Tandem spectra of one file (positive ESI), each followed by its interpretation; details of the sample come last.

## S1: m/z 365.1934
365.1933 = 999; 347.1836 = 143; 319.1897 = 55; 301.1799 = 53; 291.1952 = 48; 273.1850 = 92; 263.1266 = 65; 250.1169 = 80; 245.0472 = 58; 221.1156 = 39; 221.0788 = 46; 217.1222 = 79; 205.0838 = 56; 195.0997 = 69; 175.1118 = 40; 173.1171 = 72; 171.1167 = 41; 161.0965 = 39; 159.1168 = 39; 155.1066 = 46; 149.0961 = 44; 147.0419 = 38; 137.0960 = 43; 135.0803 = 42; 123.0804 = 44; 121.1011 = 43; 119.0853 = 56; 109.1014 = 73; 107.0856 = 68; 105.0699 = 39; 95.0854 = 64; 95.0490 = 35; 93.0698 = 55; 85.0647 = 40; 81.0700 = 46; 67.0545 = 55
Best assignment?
Losses from the precursor: H2O to 347.1836, CH2O2 to 319.1897. Small ions: 173.1171 C9H17O3+, 171.1167 C13H15+, 159.1168 C12H15+, 155.1066 C9H15O2+, 149.0961 C10H13O+, 137.0960 C9H13O+, 135.0803 C9H11O+, 123.0804 C8H11O+, 121.1011 C9H13+, 119.0853 C9H11+, 109.1014 C8H13+, 107.0856 C8H11+, 105.0699 C8H9+, 95.0854 C7H11+, 95.0490 C6H7O+, 93.0698 C7H9+, 85.0647 C5H9O+, 81.0700 C6H9+, 67.0545 C5H7+. RT 4.8 min.

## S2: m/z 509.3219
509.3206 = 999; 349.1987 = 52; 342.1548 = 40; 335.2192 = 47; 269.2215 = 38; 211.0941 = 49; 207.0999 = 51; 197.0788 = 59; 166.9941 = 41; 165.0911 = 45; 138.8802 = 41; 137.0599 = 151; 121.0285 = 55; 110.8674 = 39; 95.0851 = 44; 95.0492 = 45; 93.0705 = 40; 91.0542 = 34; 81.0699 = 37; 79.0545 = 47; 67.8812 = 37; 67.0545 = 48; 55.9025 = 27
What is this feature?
Small ions: 165.0911 C10H13O2+, 137.0599 C8H9O2+, 95.0851 C7H11+, 95.0492 C6H7O+, 91.0542 C7H7+, 81.0699 C6H9+, 79.0545 C6H7+, 67.0545 C5H7+. Possible markers: 91.0542 (benzyl or tropylium). RT 4.8 min.

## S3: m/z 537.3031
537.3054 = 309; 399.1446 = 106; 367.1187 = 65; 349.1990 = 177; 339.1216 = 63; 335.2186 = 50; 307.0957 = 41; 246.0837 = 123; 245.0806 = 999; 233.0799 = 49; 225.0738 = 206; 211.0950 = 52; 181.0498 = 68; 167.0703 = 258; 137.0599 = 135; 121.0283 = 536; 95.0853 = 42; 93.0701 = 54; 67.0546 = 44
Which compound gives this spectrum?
Small ions: 167.0703 C9H11O3+, 137.0599 C8H9O2+, 93.0701 C7H9+. RT 4.8 min.

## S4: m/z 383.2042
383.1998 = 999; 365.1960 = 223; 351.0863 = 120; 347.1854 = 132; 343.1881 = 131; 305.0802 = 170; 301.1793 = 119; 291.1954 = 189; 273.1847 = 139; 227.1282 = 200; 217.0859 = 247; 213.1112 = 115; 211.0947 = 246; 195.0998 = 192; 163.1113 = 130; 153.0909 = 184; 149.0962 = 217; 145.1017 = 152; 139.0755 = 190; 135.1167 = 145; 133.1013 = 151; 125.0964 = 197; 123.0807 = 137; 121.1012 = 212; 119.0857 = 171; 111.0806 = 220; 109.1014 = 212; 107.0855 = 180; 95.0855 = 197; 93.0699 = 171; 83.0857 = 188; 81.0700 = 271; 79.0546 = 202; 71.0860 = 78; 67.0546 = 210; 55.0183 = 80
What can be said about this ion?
Small ions: 163.1113 C11H15O+, 149.0962 C10H13O+, 139.0755 C8H11O2+, 135.1167 C10H15+, 133.1013 C10H13+, 125.0964 C8H13O+, 123.0807 C8H11O+, 121.1012 C9H13+, 119.0857 C9H11+, 111.0806 C7H11O+, 109.1014 C8H13+, 107.0855 C8H11+, 95.0855 C7H11+, 93.0699 C7H9+, 83.0857 C6H11+, 81.0700 C6H9+, 79.0546 C6H7+, 71.0860 C5H11+, 67.0546 C5H7+, 55.0183 C3H3O+. RT 4.8 min.

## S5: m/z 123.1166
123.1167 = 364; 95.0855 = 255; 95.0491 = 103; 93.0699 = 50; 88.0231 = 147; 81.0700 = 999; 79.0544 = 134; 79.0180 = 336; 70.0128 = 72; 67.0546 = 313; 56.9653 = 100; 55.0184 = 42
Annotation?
Best ion formula, uncertain: C9H15+. Possibly formed in the source. (p = 0.80). RT 4.8 min.
Peak assignments: m/z 67.0546 C5H7+; m/z 79.0544 C6H7+; m/z 81.0700 C6H9+; m/z 93.0699 C7H9+; m/z 95.0855 C7H11+; m/z 123.1167 C9H15+ (precursor)

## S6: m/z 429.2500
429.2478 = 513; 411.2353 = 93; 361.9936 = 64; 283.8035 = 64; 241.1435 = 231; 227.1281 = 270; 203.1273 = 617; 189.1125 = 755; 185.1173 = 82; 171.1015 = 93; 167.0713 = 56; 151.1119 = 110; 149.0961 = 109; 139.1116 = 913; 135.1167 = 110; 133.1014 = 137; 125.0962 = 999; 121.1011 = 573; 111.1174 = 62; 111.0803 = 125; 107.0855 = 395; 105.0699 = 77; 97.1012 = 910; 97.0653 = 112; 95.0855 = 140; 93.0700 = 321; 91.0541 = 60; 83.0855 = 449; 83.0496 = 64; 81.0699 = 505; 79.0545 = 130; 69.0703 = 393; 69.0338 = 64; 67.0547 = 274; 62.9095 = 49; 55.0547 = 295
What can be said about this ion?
Small ions: 171.1015 C9H15O3+, 151.1119 C10H15O+, 149.0961 C10H13O+, 139.1116 C9H15O+, 135.1167 C10H15+, 133.1014 C10H13+, 125.0962 C8H13O+, 121.1011 C9H13+, 111.0803 C7H11O+, 107.0855 C8H11+, 105.0699 C8H9+, 97.1012 C7H13+, 97.0653 C6H9O+, 95.0855 C7H11+, 93.0700 C7H9+, 91.0541 C7H7+, 83.0855 C6H11+, 81.0699 C6H9+, 79.0545 C6H7+, 69.0703 C5H9+, 69.0338 C4H5O+, 67.0547 C5H7+, 55.0547 C4H7+. RT 4.8 min.

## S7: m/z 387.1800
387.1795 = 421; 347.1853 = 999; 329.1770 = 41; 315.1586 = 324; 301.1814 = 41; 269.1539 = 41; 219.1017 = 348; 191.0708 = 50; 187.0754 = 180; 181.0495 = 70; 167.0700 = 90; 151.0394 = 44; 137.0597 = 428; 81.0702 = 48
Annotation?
Tentative formulas, best first: C22H27O6+ 0.82. Under C22H27O6+: fragments: 315.1586 C19H23O4+, 269.1539 C18H21O2+, 219.1017 C13H15O3+, 191.0708 C11H11O3+, 187.0754 C12H11O2+, 181.0495 C9H9O4+, 167.0700 C9H11O3+, 151.0394 C8H7O3+, 137.0597 C8H9O2+, 81.0702 C6H9+. RT 4.8 min.

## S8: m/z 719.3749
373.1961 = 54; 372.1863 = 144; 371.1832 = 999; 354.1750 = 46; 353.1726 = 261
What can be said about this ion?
Best ion formula, uncertain: C40H56NaO10+. Class: Prenol lipids. (p = 0.88). RT 4.9 min.
Peak assignments: m/z 353.1726 C20H26NaO4+; m/z 371.1832 C20H28NaO5+; m/z 373.1961 C29H25+

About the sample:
MS platform: Q Exactive
Preparation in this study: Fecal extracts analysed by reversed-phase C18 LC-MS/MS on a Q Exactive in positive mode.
This injection: run type: medium control
Dataset: ONR Primary - Rat - fecal
